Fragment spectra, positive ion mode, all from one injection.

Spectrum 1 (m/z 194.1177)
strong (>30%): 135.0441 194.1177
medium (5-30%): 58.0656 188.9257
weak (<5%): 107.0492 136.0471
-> Tentatively (4-carboxyphenyl)methyl-trimethylazanium, C[N+](C)(C)Cc1ccc(C(=O)O)cc1 (C11H16NO2, [M]+). Retention 2 s.
Candidates for C11H16NO2 [M]+, with the chance of each: (4-carboxyphenyl)methyl-trimethylazanium, C[N+](C)(C)Cc1ccc(C(=O)O)cc1: 57% | (3-carboxyphenyl)methyl-trimethylazanium, C[N+](C)(C)Cc1cccc(C(=O)O)c1: 6% | other: 37%
Assigned peaks: 194.1177 = C11H16NO2+ (precursor) | 135.0441 = C8H7O2+ | 107.0492 = C7H7O+ | 58.0656 = C3H8N+

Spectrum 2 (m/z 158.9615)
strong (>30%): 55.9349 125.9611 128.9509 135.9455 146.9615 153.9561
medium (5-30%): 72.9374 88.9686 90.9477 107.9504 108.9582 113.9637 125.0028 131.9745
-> Reads as inorganic or metal-containing ion. Retention 3 s.

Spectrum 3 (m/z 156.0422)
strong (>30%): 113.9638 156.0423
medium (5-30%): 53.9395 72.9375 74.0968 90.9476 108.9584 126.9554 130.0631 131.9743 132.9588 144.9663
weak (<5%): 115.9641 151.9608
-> Reads as inorganic or metal-containing ion. A better scan would help confirm this. Retention 3 s.

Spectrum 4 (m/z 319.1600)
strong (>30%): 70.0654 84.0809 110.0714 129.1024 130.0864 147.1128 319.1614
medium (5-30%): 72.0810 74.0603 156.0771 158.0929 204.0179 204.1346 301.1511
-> Tentative composition C12H23N4O6+. Retention 14 s.
Candidates for C12H22N4O6 [M+H]+, with the chance of each: aspartylglycyllysine, NCCCCC(NC(=O)CNC(=O)C(N)CC(=O)O)C(=O)O: 47% | other: 53%
Assigned peaks: 319.1614 = C12H23N4O6+ (precursor) | 301.1511 = C12H21N4O5+ | 204.1346 = C8H18N3O3+ | 158.0929 = C6H12N3O2+ | 156.0771 = C6H10N3O2+ | 147.1128 = C6H15N2O2+ | 130.0864 = C6H12NO2+ | 129.1024 = C6H13N2O+ | 110.0714 = C5H8N3+ | 84.0809 = C5H10N+ | 74.0603 = C3H8NO+ | 72.0810 = C4H10N+ | 70.0654 = C4H8N+

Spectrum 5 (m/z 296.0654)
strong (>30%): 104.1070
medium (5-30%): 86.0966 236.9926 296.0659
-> Likely Glycero-3-phosphocholine, C[N+](C)(C)CCOP(=O)([O-])OCC(O)CO (C8H20NO6P, [M+K]+). Retention 14 s.
Candidates for C8H20NO6P [M+K]+, with the chance of each: Glycero-3-phosphocholine, C[N+](C)(C)CCOP(=O)([O-])OCC(O)CO: 87% | other: 13%
Assigned peaks: 296.0659 = C8H20KNO6P+ (precursor) | 236.9926 = C5H11KO6P+ | 104.1070 = C5H14NO+ choline | 86.0966 = C5H12N+

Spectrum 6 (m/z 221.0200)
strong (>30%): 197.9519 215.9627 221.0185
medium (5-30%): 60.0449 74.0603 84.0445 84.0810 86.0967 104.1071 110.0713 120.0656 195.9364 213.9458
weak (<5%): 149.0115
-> Ion formula C7H10O6P+; adduct and structure open. May be an in-source fragment. Much of the strong signal is not assigned to this ion. Retention 15 s.

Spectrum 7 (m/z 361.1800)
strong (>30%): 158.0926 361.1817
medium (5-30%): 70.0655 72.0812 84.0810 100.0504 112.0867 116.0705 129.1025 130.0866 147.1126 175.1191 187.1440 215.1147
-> No annotation. Retention 16 s.

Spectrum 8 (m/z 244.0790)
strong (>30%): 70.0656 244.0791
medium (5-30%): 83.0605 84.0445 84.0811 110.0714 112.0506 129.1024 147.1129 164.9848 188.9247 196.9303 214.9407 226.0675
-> Ion formula C8H15NNaO6+; adduct and structure open. A better scan would help confirm this. Retention 17 s.

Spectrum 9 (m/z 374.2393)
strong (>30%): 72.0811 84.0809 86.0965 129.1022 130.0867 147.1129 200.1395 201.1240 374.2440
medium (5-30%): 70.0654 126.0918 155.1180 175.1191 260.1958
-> Tentatively asparagylleucyllysine, CC(C)CC(NC(=O)C(N)CC(N)=O)C(=O)NC(CCCCN)C(=O)O or a related isomer (C16H31N5O5, [M+H]+). Retention 18 s.
Candidates for C16H31N5O5 [M+H]+, with the chance of each: asparagylleucyllysine, CC(C)CC(NC(=O)C(N)CC(N)=O)C(=O)NC(CCCCN)C(=O)O: 21% | asparagylisoleucyllysine, CCC(C)C(NC(=O)C(N)CC(N)=O)C(=O)NC(CCCCN)C(=O)O: 7% | other: 72%
Assigned peaks: 374.2440 = C16H32N5O5+ (precursor) | 260.1958 = C12H26N3O3+ | 201.1240 = C9H17N2O3+ | 200.1395 = C9H18N3O2+ | 175.1191 = C6H15N4O2+ | 155.1180 = C8H15N2O+ | 147.1129 = C6H15N2O2+ | 130.0867 = C6H12NO2+ | 129.1022 = C6H13N2O+ | 126.0918 = C7H12NO+ | 86.0965 = C5H12N+ | 84.0809 = C5H10N+ | 72.0811 = C4H10N+ | 70.0654 = C4H8N+

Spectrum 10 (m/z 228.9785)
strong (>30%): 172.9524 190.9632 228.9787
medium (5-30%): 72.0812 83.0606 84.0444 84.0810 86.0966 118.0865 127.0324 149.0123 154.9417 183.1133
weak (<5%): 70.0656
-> Reads as inorganic or metal-containing ion. A better scan would help confirm this. Retention 18 s.

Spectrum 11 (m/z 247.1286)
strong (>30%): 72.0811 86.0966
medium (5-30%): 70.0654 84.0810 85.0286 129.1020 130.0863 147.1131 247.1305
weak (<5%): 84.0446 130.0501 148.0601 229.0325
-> Ion C10H19N2O5+, likely [M+H]+ of C10H18N2O5; structure open. Retention 19 s.
Candidates for C10H18N2O5 [M+H]+, with the chance of each: Ile-Asp, CCC(C)C(N)C(=O)NC(CC(=O)O)C(=O)O: 13% | Leu-Asp, CC(C)CC(N)C(=O)NC(CC(=O)O)C(=O)O: 11% | Asp-Ile, CCC(C)C(NC(=O)C(N)CC(=O)O)C(=O)O: 7% | other: 69%
Assigned peaks: 247.1305 = C10H19N2O5+ (precursor) | 148.0601 = C5H10NO4+ | 147.1131 = C6H15N2O2+ | 130.0863 = C6H12NO2+ | 130.0501 = C5H8NO3+ | 129.1020 = C6H13N2O+ | 86.0966 = C5H12N+ | 85.0286 = C4H5O2+ | 84.0810 = C5H10N+ | 84.0446 = C4H6NO+ | 72.0811 = C4H10N+ | 70.0654 = C4H8N+

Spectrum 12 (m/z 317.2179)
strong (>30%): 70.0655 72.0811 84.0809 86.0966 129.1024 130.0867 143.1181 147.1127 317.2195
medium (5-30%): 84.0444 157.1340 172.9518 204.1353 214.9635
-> Tentatively isoleucylglycyllysine, CCC(C)C(N)C(=O)NCC(=O)NC(CCCCN)C(=O)O or a related isomer (C14H28N4O4, [M+H]+). Retention 19 s.
Candidates for C14H28N4O4 [M+H]+, with the chance of each: leucylglycyllysine, CC(C)CC(N)C(=O)NCC(=O)NC(CCCCN)C(=O)O: 9% | isoleucylglycyllysine, CCC(C)C(N)C(=O)NCC(=O)NC(CCCCN)C(=O)O: 7% | glycylisoleucyllysine, CCC(C)C(NC(=O)CN)C(=O)NC(CCCCN)C(=O)O: 4% | other: 80%
Assigned peaks: 317.2195 = C14H29N4O4+ (precursor) | 204.1353 = C8H18N3O3+ | 157.1340 = C8H17N2O+ | 147.1127 = C6H15N2O2+ | 143.1181 = C7H15N2O+ | 130.0867 = C6H12NO2+ | 129.1024 = C6H13N2O+ | 86.0966 = C5H12N+ | 84.0809 = C5H10N+ | 84.0444 = C4H6NO+ | 72.0811 = C4H10N+ | 70.0655 = C4H8N+

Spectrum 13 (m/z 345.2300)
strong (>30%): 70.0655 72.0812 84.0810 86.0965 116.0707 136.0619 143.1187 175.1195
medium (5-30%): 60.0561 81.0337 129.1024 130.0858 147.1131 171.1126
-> Unassigned. Retention 19 s.

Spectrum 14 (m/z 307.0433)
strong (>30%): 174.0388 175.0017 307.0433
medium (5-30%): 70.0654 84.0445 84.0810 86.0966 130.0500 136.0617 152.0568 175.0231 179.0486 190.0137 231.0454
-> Likely Inosine, O=c1nc[nH]c2c1ncn2C1OC(CO)C(O)C1O (C10H12N4O5, [M+K]+). Another ion of the same compound would help confirm this. Retention 20 s.
Assigned peaks: 307.0433 = C10H12KN4O5+ (precursor) | 175.0017 = C5H4KN4O+ | 130.0500 = C5H8NO3+ | 84.0810 = C5H10N+ | 84.0445 = C4H6NO+ | 70.0654 = C4H8N+

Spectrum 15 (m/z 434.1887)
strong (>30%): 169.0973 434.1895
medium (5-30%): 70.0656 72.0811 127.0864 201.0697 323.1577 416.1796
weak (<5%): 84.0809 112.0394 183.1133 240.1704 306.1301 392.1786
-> Tentative composition C17H32N5O4S2+. Retention 20 s.
Assigned peaks: 434.1895 = C17H32N5O4S2+ (precursor) | 416.1796 = C17H30N5O3S2+ | 392.1786 = C15H30N5O3S2+ | 323.1577 = C12H27N4O2S2+ | 306.1301 = C12H24N3O2S2+ | 240.1704 = C12H22N3O2+ | 183.1133 = C9H15N2O2+ | 169.0973 = C8H13N2O2+ | 127.0864 = C6H11N2O+ | 112.0394 = C5H6NO2+ | 84.0809 = C5H10N+ | 72.0811 = C4H10N+ | 70.0656 = C4H8N+

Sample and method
Instrument: Q Exactive
Study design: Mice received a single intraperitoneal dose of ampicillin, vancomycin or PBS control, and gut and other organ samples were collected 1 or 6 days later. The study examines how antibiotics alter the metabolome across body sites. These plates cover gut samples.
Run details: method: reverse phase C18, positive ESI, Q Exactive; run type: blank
Study: ABX 3D Mouse Plates 1-16
Keywords: 3DMouse
